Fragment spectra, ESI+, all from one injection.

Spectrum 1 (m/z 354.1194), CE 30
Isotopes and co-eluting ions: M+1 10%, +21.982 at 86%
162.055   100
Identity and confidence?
Best ion formula, uncertain: C16H20NO8+. Elutes at 6.8 min.
Peak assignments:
  162.055 C9H8NO2+
Chance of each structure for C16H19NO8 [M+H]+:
  Nc1ccc(C=CC(=O)OC2CC(O)(C(=O)O)CC(O)C2O)cc1O 7%
  Nc1cc(C=CC(=O)OC2C(O)CC(O)(C(=O)O)CC2O)ccc1O 4%
  Nc1cc(C=CC(=O)OC2CC(O)(C(=O)O)CC(O)C2O)ccc1O 4%
  something else 85%

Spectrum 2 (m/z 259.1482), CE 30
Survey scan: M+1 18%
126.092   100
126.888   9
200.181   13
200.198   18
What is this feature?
The ion is C12H23N2O2S+. A better scan would help confirm this. Elutes at 6.8 min.
Peak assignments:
  126.092 C7H12NO+

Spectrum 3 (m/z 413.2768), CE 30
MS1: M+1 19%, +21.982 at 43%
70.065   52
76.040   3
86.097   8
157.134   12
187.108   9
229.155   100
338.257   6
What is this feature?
Tentatively CCC(C)C(NC(=O)C(N)CC(C)C)C(=O)N1CCCC1C(=O)NC(C)C(=O)O or a related isomer (C20H36N4O5, [M+H]+). Class: Polypeptides. Elutes at 6.8 min.
Peak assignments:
  70.065 C4H8N+
  86.097 C5H12N+
  157.134 C8H17N2O+
  187.108 C8H15N2O3+
  229.155 C11H21N2O3+

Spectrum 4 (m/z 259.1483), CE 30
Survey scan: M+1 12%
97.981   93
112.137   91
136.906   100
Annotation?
The ion is C12H23N2O2S+. A better scan would help confirm this. Elutes at 6.8 min.

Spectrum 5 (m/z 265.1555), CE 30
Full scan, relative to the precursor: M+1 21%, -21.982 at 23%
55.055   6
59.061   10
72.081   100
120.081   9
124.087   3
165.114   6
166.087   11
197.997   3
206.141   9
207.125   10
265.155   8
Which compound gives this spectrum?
[M+H]+ of C14H20N2O3; probably Valylphenylalanine, CC(C)C(N)C(=O)NC(Cc1ccccc1)C(=O)O or a near isomer. Class: Carboxylic acids and derivatives. Elutes at 6.8 min.
Peak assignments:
  55.055 C4H7+
  59.061 C2H7N2+
  72.081 C4H10N+
  120.081 C8H10N+
  166.087 C9H12NO2+ (loss of C5H9NO)
  265.155 C14H21N2O3+ (precursor)
Chance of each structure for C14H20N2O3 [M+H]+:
  Valylphenylalanine, CC(C)C(N)C(=O)NC(Cc1ccccc1)C(=O)O 75%
  something else 25%

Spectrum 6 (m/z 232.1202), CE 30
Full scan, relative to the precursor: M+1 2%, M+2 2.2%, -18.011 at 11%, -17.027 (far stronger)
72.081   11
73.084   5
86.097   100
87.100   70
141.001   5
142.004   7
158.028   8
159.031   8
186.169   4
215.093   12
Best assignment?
Losses from the precursor: NH3 to 215.093. Fragments with one fitting formula: 86.097 C5H12N+, 72.081 C4H10N+. No confident formula. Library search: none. Elutes at 6.8 min.

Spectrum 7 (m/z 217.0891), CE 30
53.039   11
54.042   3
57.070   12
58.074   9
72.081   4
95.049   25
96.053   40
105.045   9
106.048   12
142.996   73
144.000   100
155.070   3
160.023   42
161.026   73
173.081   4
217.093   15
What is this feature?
Likely magnesium adduct ion: MgC4H16N3O4Na+. Elutes at 6.8 min.

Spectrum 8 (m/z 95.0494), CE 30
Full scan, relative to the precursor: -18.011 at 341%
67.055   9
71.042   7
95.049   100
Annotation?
The ion is C6H7O+. A better scan would help confirm this. Elutes at 6.8 min.
Peak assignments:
  67.055 C5H7+ (loss of CO)
  95.049 C6H7O+ (precursor)
Chance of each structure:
  2-ethynylbut-3-enal, C#CC(C=C)C=O as [M+H]+ 25%
  5-Methylfurfuryl alcohol, Cc1ccc(CO)o1 as [M+H-H2O]+ 4%
  3-methylpenta-1,2,4-trien-1-one, C=CC(C)=C=C=O as [M+H]+ 3%
  something else 68%

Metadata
Species: Homo sapiens
Mass spectrometer: Thermo Q Exactive Plus Orbitrap
Method: HILIC, positive mode
Time: time point 15
Material: jejunum lumen supernatant
This injection: factor: Time point 15
Data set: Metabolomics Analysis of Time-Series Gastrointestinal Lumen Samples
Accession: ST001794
